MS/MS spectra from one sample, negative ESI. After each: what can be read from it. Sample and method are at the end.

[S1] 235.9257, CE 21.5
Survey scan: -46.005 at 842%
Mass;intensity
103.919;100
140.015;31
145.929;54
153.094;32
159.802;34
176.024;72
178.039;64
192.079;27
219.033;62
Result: Likely inorganic or metal-containing ion. A better scan would help confirm this. Confidence 0.78. It comes off at 182 s.

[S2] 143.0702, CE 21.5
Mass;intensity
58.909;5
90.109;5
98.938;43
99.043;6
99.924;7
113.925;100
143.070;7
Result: Likely inorganic or metal-containing ion. Confidence 0.80. The spectrum may be mixed. It comes off at 182 s.

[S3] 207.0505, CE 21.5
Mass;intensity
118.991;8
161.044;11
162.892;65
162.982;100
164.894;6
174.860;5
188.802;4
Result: Likely inorganic or metal-containing ion. Confidence 0.80. The spectrum may be mixed. It comes off at 182 s.

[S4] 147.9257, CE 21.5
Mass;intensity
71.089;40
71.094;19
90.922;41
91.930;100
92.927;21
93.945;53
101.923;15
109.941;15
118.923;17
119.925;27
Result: Likely inorganic or metal-containing ion. Confidence 0.80. The spectrum may be mixed. It comes off at 183 s.

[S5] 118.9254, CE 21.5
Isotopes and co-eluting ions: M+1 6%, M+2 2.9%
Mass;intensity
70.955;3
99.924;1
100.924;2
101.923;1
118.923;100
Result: Likely inorganic or metal-containing ion. Confidence 0.80. It comes off at 183 s.

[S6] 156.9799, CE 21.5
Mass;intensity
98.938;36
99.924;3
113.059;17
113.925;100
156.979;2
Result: Likely inorganic or metal-containing ion. Confidence 0.80. It comes off at 184 s.

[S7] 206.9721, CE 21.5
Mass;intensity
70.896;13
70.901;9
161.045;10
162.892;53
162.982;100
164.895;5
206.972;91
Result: Likely inorganic or metal-containing ion. Confidence 0.80. The spectrum may be mixed. It comes off at 184 s.

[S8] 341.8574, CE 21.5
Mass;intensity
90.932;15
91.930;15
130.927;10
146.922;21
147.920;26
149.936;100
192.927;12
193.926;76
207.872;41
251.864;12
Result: Likely inorganic or metal-containing ion. Confidence 0.80. It comes off at 184 s.

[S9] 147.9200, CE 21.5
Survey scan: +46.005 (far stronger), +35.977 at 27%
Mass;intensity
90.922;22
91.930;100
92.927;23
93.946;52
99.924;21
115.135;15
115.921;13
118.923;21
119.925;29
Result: Likely inorganic or metal-containing ion. Confidence 0.80. It comes off at 185 s.

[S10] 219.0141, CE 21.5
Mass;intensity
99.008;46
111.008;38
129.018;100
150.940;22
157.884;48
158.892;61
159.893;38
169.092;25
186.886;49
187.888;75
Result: Likely inorganic or metal-containing ion. Confidence 0.80. It comes off at 185 s.

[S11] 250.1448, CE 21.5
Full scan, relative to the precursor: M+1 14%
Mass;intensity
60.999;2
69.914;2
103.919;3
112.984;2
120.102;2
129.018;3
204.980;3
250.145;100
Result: Likely inorganic or metal-containing ion. A better scan would help confirm this. Confidence 0.78. It comes off at 185 s.

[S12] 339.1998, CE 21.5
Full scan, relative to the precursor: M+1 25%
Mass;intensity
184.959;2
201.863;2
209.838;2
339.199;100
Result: Tentative composition C19H31O3S-. A better scan would help confirm this. It comes off at 185 s.

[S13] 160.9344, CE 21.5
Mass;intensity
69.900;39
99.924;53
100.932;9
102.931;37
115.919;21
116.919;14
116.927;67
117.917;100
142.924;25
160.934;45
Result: Likely inorganic or metal-containing ion. Confidence 0.80. The spectrum may be mixed. It comes off at 186 s.

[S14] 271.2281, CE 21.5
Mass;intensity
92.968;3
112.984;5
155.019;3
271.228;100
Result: Tentative composition C16H31O3-. It comes off at 186 s.

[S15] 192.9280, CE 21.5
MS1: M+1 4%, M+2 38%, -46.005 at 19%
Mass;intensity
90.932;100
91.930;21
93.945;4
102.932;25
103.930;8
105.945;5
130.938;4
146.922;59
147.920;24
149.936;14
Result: Likely inorganic or metal-containing ion. Confidence 0.80. It comes off at 186 s.

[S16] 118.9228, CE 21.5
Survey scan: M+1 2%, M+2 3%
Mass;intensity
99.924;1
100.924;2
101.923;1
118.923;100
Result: Likely inorganic or metal-containing ion. Confidence 0.80. It comes off at 186 s.

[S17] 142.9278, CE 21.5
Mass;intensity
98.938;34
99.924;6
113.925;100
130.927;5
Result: Likely inorganic or metal-containing ion. Confidence 0.80. It comes off at 186 s.

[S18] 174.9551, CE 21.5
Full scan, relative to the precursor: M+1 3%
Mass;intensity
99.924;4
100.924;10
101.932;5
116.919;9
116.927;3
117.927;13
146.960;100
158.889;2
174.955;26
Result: Likely inorganic or metal-containing ion. Confidence 0.80. It comes off at 186 s.

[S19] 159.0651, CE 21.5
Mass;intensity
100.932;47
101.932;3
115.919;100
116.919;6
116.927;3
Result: Likely inorganic or metal-containing ion. Confidence 0.80. The spectrum may be mixed. It comes off at 187 s.

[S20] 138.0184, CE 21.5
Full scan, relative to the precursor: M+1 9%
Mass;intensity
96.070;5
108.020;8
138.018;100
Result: Likely inorganic or metal-containing ion. A better scan would help confirm this. Confidence 0.78. It comes off at 187 s.

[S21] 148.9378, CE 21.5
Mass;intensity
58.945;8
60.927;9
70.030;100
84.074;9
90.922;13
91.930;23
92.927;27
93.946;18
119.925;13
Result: Likely inorganic or metal-containing ion. Confidence 0.80. The spectrum may be mixed. It comes off at 187 s.

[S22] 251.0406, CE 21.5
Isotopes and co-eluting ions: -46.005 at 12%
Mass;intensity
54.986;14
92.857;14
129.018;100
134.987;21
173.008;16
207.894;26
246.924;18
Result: Tentative composition C8H11O9-. A better scan would help confirm this. It comes off at 187 s.

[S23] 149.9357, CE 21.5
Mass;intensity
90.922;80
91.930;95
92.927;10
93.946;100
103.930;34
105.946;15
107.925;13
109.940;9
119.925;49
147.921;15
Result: Likely inorganic or metal-containing ion. Confidence 0.80. It comes off at 188 s.

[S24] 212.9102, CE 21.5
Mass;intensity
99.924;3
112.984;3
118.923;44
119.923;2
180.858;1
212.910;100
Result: Likely inorganic or metal-containing ion. Confidence 0.80. It comes off at 188 s.

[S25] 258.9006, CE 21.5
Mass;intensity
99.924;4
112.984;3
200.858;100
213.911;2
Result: Likely inorganic or metal-containing ion. Confidence 0.80. It comes off at 188 s.

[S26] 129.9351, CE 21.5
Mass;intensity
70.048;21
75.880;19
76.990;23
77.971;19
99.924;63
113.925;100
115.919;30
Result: Likely inorganic or metal-containing ion. Confidence 0.80. It comes off at 189 s.

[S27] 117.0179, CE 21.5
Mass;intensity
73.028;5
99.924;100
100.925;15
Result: Likely inorganic or metal-containing ion. Confidence 0.80. The spectrum may be mixed. It comes off at 189 s.

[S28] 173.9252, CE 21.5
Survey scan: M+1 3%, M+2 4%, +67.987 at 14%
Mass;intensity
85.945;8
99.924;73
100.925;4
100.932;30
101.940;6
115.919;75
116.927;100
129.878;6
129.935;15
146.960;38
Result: Likely inorganic or metal-containing ion. Confidence 0.80. It comes off at 190 s.

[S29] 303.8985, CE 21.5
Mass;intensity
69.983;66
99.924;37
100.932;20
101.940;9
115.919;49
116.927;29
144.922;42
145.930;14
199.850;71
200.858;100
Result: Likely inorganic or metal-containing ion. Confidence 0.80. It comes off at 190 s.

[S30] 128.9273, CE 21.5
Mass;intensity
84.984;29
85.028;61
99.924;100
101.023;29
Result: Likely inorganic or metal-containing ion. A better scan would help confirm this. Confidence 0.78. The spectrum may be mixed. It comes off at 190 s.

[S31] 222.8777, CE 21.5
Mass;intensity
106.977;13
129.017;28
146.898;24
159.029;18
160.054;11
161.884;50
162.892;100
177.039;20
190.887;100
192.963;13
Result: Likely inorganic or metal-containing ion. Confidence 0.80. It comes off at 190 s.

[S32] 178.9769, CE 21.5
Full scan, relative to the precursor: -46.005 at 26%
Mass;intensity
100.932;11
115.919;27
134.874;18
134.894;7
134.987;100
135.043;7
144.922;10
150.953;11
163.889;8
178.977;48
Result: Likely inorganic or metal-containing ion. Confidence 0.80. It comes off at 191 s.

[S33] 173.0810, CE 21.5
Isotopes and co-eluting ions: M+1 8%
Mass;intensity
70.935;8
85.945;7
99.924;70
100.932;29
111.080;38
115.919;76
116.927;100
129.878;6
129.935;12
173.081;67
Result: Likely inorganic or metal-containing ion. Confidence 0.80. It comes off at 192 s.

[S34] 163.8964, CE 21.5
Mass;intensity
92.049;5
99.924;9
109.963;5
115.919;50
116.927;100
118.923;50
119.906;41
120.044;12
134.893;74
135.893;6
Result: Likely inorganic or metal-containing ion. Confidence 0.80. It comes off at 192 s.

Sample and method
Organism or sample type: Solanum lycopersicum
Mass spectrometer: Thermo Q Exactive Plus Orbitrap
This injection: treatment: control (no waterlogging); extract: isopropanol/chloroform/methanol lipid extraction; strain: Moneymaker; method: C30 reversed phase, negative mode; material: roots; chromatography: Reversed phase; Thermo Accucore C30 (150 x 2.1mm,2.6um)
Data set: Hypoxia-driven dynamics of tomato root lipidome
